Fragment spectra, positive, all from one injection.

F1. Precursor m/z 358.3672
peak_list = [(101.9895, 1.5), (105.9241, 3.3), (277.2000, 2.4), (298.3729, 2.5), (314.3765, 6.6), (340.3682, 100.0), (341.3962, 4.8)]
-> Tentative composition C22H48NO2+. Much of the strong signal is not assigned to this ion. Retention time: 4338 s. CE 35.

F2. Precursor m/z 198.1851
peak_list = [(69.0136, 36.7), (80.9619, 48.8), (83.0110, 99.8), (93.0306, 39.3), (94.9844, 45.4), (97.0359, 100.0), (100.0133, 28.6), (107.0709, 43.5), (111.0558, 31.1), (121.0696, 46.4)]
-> Tentative composition C12H24NO+. Much of the strong signal is not assigned to this ion. The spectrum may be mixed. Retention time: 4342 s. CE 35.

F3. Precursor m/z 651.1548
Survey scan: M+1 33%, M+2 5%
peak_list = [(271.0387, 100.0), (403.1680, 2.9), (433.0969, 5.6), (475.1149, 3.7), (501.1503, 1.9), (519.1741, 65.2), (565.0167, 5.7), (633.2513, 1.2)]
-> Candidate ion formulas, none certain: C23H32N4O16P+ 0.08. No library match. Retention time: 4376 s. CE 35.

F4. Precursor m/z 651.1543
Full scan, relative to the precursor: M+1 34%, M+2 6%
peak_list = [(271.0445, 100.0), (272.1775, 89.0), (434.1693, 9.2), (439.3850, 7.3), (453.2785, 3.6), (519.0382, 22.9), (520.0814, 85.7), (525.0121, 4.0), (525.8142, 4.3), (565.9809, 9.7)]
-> Candidate ion formulas, none certain: C23H32N4O16P+ 0.10. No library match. Retention time: 4398 s. CE 35.

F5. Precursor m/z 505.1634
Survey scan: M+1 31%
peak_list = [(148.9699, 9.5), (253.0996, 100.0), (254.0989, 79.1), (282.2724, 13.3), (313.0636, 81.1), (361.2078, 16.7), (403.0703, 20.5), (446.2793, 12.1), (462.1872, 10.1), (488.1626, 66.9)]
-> Candidate ion formulas, none certain: C24H29N2O8S+ 0.25. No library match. Retention time: 4420 s. CE 35.

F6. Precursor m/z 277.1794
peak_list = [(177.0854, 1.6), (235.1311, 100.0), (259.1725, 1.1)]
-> Tentative composition C17H25O3+. This scan alone may not settle the call. Retention time: 4434 s. CE 35.

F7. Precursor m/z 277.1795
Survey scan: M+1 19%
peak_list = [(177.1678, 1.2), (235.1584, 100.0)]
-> Tentative composition C17H25O3+. This scan alone may not settle the call. Much of the strong signal is not assigned to this ion. Retention time: 4435 s. CE 35.

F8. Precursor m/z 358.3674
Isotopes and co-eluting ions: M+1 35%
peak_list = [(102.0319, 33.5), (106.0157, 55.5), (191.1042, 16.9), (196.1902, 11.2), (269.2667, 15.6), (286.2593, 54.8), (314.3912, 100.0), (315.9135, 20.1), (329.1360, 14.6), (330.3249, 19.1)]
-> Tentative composition C22H48NO2+. Much of the strong signal is not assigned to this ion. Retention time: 4436 s. CE 35.

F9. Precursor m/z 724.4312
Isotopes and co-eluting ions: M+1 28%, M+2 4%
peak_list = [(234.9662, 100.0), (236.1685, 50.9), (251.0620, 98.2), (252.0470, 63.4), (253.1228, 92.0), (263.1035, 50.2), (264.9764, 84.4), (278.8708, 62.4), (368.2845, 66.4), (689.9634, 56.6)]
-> Candidate ion formulas, none certain: C35H68NO10P2+ 0.44. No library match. Retention time: 4439 s. CE 35.

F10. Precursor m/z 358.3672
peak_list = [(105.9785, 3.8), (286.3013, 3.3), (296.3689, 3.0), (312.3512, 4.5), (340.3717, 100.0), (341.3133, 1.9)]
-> Tentative composition C22H48NO2+. Much of the strong signal is not assigned to this ion. Retention time: 4440 s. CE 35.

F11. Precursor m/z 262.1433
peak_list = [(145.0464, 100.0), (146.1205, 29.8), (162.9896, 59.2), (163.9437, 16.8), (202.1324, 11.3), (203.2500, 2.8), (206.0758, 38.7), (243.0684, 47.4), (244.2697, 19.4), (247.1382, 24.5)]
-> Tentative composition C15H20NO3+. This scan alone may not settle the call. Much of the strong signal is not assigned to this ion. The spectrum may be mixed. Retention time: 4444 s. CE 35.

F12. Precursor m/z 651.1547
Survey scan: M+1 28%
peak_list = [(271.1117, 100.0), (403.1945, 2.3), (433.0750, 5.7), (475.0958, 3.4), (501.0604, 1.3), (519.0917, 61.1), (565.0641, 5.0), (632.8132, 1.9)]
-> Candidate ion formulas, none certain: C23H32N4O16P+ 0.10. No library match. Retention time: 4456 s. CE 35.

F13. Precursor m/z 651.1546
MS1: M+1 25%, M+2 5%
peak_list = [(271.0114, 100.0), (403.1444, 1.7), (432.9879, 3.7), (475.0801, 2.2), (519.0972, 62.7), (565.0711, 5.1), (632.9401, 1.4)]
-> Candidate ion formulas, none certain: C23H32N4O16P+ 0.24. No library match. Retention time: 4458 s. CE 35.

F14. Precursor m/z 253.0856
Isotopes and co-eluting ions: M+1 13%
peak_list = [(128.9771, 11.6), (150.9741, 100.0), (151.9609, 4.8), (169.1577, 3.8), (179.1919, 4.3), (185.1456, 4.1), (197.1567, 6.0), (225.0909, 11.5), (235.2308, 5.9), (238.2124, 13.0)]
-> Tentative composition C16H13O3+. This scan alone may not settle the call. Much of the strong signal is not assigned to this ion. Retention time: 4460 s. CE 35.

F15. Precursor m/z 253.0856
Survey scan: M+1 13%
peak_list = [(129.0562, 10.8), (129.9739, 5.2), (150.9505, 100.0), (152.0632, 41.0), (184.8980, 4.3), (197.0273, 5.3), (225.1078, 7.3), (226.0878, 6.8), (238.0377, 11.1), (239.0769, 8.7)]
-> Tentative composition C16H13O3+. This scan alone may not settle the call. Retention time: 4463 s. CE 35.

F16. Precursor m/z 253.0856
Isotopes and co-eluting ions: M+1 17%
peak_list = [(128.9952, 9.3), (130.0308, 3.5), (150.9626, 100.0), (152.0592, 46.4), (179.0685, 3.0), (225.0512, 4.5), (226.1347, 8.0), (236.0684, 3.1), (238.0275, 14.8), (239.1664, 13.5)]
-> Tentative composition C16H13O3+. This scan alone may not settle the call. Retention time: 4465 s. CE 35.

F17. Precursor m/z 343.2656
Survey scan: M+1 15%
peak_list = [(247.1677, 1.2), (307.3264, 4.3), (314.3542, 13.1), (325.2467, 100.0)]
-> Tentative composition C20H39O2S+. This scan alone may not settle the call. Much of the strong signal is not assigned to this ion. Retention time: 4482 s. CE 35.

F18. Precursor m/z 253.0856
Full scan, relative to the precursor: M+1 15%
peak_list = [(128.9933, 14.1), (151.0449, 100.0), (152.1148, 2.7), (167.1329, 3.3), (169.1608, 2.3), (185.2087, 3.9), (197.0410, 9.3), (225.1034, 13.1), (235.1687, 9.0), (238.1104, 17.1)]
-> Tentative composition C16H13O3+. This scan alone may not settle the call. Much of the strong signal is not assigned to this ion. Retention time: 4483 s. CE 35.

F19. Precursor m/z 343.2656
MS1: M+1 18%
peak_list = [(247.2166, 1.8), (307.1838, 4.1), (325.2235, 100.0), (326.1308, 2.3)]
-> Tentative composition C20H39O2S+. This scan alone may not settle the call. Much of the strong signal is not assigned to this ion. Retention time: 4492 s. CE 35.

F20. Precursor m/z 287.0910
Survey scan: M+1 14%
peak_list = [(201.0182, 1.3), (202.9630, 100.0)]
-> Tentative composition C16H15O5+. This scan alone may not settle the call. Much of the strong signal is not assigned to this ion. Retention time: 4511 s. CE 35.

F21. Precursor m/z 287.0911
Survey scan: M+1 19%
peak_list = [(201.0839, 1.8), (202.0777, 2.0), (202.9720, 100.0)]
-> Tentative composition C16H15O5+. This scan alone may not settle the call. Much of the strong signal is not assigned to this ion. Retention time: 4511 s. CE 35.

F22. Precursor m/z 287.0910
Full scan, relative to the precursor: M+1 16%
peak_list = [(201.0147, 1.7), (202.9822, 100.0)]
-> Tentative composition C16H15O5+. This scan alone may not settle the call. Much of the strong signal is not assigned to this ion. Retention time: 4513 s. CE 35.

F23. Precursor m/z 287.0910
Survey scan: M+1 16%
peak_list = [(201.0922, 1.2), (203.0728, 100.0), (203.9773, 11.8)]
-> Tentative composition C16H15O5+. Much of the strong signal is not assigned to this ion. Retention time: 4514 s. CE 35.

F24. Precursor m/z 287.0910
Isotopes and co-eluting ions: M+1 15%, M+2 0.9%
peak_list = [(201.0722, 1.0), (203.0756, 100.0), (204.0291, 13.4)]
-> Tentative composition C16H15O5+. This scan alone may not settle the call. Much of the strong signal is not assigned to this ion. Retention time: 4515 s. CE 35.

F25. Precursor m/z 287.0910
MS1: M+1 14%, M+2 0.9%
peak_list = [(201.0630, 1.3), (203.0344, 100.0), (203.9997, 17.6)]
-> Tentative composition C16H15O5+. (p = 0.89). Retention time: 4517 s. CE 35.
Annotated peaks: 203.0344 C11H7O4+ (loss of C5H8O)
Possible structures for C16H14O5 [M+H]+ (probability): Oxypeucedanin, CC1(C)OC1COc1c2ccoc2cc2oc(=O)ccc12, p=0.26; Pabulenol, C=C(C)C(O)COc1c2ccoc2cc2oc(=O)ccc12, p=0.04; other, p=0.70

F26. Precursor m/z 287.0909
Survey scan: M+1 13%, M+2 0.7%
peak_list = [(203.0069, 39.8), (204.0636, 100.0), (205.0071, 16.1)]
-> Tentative composition C16H15O5+. This scan alone may not settle the call. Much of the strong signal is not assigned to this ion. Retention time: 4524 s. CE 35.

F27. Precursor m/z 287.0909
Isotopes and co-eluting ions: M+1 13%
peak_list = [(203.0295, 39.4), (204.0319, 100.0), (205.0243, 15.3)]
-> Tentative composition C16H15O5+. This scan alone may not settle the call. Much of the strong signal is not assigned to this ion. Retention time: 4527 s. CE 35.

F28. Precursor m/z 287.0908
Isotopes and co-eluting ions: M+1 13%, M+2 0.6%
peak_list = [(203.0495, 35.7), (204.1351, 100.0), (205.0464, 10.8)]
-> Tentative composition C16H15O5+. This scan alone may not settle the call. Much of the strong signal is not assigned to this ion. Retention time: 4528 s. CE 35.

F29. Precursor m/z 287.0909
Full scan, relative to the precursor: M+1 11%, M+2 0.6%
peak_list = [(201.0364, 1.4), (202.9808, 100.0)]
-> Tentative composition C16H15O5+. This scan alone may not settle the call. Much of the strong signal is not assigned to this ion. Retention time: 4537 s. CE 35.

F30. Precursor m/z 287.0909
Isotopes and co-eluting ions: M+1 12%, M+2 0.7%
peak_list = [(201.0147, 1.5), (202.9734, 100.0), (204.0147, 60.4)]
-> Tentative composition C16H15O5+. This scan alone may not settle the call. Much of the strong signal is not assigned to this ion. Retention time: 4539 s. CE 35.

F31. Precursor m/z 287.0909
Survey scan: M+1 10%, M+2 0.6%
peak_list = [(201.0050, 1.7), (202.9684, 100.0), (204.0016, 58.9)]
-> Tentative composition C16H15O5+. This scan alone may not settle the call. Much of the strong signal is not assigned to this ion. Retention time: 4541 s. CE 35.

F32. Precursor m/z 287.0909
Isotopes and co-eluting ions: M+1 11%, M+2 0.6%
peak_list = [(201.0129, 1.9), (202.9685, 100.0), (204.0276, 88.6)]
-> Tentative composition C16H15O5+. This scan alone may not settle the call. Much of the strong signal is not assigned to this ion. Retention time: 4543 s. CE 35.

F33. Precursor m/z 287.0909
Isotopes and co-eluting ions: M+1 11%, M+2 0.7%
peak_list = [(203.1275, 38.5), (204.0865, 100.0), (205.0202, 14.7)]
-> Tentative composition C16H15O5+. This scan alone may not settle the call. Much of the strong signal is not assigned to this ion. Retention time: 4549 s. CE 35.

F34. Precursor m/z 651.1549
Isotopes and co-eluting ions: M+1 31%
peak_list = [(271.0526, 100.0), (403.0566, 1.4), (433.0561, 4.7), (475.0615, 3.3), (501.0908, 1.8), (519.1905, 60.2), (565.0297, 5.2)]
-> Candidate ion formulas, none certain: C40H25F2N2O3S+ 0.23. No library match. Retention time: 4568 s. CE 35.

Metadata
Listed for the study as a whole: Petroselinum crispum, blank sample
MS platform: LTQ-FT (Thermo Fisher Scientific)
Sample: tissue: shoot; organism: Petroselinum crispum; treatment: greenhouse grown, 15N labeled
Data set: LC-MS analysis of parsley
Accession: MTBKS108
